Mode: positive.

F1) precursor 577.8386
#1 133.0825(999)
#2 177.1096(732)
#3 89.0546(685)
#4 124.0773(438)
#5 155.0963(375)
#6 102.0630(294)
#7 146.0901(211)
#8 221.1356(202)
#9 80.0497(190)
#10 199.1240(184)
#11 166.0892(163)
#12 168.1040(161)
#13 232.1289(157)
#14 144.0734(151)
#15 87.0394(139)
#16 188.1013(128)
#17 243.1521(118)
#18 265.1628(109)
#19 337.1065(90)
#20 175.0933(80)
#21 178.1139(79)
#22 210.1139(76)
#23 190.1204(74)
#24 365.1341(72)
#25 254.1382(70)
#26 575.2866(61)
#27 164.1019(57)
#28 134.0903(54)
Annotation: Low-mass fragments fit 146.0901 C5H12N3O2+, 80.0497 C5H6N+. Elutes at 3.3 min.

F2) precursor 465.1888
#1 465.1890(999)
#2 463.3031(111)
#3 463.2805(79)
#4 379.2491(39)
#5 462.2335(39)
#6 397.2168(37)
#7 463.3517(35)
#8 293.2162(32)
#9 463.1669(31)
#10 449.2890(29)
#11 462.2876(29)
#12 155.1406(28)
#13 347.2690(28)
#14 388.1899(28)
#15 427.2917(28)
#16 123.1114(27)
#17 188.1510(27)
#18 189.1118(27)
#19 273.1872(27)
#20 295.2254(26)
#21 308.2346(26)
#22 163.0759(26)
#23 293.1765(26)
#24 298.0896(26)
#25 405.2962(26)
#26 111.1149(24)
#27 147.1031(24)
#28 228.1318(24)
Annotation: Low-mass fragments fit 111.1149 C8H15+. Elutes at 4.3 min.

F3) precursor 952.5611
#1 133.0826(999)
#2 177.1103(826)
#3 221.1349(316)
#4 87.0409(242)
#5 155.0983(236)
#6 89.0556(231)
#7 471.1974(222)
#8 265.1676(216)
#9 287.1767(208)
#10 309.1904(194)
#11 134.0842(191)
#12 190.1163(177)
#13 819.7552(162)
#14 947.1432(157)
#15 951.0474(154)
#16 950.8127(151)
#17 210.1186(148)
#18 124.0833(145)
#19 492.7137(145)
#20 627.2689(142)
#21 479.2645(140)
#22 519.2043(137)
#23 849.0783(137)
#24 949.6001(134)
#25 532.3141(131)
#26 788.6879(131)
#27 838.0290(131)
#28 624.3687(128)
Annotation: Best ion formula, uncertain: C52H83KNO12+. Another ion of the same compound would help confirm this. Elutes at 3.5 min.

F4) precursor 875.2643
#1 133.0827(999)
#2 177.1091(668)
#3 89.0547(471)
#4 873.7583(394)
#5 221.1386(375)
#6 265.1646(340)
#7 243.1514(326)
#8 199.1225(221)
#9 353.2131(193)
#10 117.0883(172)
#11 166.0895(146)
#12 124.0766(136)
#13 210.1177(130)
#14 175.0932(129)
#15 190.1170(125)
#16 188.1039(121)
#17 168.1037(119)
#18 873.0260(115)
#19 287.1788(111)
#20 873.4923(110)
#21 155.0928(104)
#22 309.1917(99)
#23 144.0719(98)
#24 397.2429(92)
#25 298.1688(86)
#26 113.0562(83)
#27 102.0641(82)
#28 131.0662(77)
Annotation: Low-mass fragments fit 124.0766 C7H10NO+, 102.0641 C3H8N3O+. Elutes at 3.4 min.

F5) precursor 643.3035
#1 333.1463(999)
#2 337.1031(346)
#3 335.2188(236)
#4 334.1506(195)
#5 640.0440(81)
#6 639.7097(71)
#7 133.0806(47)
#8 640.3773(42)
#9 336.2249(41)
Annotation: Best ion formula, uncertain: C40H44NaO6+. Another ion of the same compound would help confirm this. (p = 0.75). Elutes at 4.5 min.

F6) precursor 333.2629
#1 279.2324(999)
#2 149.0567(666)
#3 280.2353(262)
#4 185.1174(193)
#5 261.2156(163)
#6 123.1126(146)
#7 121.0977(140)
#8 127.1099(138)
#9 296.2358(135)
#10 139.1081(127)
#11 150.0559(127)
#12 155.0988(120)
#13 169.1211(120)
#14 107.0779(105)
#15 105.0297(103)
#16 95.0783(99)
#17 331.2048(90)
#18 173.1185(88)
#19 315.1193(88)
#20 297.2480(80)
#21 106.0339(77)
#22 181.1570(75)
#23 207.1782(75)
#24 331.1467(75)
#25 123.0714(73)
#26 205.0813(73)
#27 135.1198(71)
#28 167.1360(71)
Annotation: Best ion formula, uncertain: C18H37O5+. Another ion of the same compound would help confirm this. Elutes at 3.8 min.

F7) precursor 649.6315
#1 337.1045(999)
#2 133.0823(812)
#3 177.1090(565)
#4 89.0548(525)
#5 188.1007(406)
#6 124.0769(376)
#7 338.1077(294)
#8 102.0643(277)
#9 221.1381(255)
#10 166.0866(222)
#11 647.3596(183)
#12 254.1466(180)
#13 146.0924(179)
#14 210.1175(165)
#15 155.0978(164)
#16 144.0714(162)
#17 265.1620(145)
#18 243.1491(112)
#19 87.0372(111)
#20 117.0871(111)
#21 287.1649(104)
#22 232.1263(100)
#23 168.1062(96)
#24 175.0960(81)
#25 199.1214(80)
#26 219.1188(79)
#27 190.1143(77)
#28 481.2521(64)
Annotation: Low-mass fragments fit 124.0769 C7H10NO+, 102.0643 C3H8N3O+. Elutes at 3.3 min.

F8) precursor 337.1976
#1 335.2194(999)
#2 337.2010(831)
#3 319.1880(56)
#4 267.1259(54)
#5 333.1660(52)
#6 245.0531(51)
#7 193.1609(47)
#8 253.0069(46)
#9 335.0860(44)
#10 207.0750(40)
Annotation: Best ion formula, uncertain: C17H30NaO5+. Another ion of the same compound would help confirm this. Elutes at 3.8 min.

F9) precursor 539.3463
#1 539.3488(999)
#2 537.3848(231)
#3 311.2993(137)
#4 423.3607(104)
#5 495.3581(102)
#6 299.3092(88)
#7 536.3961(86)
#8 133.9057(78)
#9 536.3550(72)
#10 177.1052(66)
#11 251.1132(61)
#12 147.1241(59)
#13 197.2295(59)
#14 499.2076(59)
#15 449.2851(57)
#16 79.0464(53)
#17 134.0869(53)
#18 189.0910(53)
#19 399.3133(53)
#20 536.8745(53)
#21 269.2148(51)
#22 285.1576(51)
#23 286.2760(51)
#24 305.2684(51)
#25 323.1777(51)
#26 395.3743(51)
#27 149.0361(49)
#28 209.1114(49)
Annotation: Neutral losses: CO2 to 495.3581. Low-mass fragments fit 147.1241 C5H15N4O+. Elutes at 5.7 min.

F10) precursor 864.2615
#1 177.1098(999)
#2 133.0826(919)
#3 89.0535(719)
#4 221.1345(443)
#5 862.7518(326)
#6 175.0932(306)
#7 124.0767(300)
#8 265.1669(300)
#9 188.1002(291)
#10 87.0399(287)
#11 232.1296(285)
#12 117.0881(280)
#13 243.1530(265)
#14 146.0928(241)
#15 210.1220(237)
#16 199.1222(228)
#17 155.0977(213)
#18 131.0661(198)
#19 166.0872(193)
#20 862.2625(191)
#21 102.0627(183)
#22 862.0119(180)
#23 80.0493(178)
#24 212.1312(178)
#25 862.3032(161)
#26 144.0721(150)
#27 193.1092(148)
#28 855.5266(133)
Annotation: Low-mass fragments fit 124.0767 C7H10NO+, 80.0493 C5H6N+. Elutes at 3.4 min.

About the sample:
Source: Homo sapiens
Mass spectrometer: maXis
Clinical group: healthy
Material: skin
Project: DrugMetabolism
MassIVE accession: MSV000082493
